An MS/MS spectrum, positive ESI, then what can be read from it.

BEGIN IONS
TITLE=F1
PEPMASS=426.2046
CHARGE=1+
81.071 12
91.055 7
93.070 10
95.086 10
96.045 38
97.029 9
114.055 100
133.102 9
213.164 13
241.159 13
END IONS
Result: Low-mass fragments fit 114.055 C5H8NO2+, 96.045 C5H6NO+, 81.071 C6H9+. Formula candidates: C21H33NO6P+ (score 0.38, explains 100%). Observed at 338 s.

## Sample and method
Organism or sample type: Stachytarpheta cayennensis
Acquired on: Q Exactive
Latitude and longitude as deposited: 21.64 N, 158.07 W
Material: plant
Extract: methanol-water (4:1)
Method: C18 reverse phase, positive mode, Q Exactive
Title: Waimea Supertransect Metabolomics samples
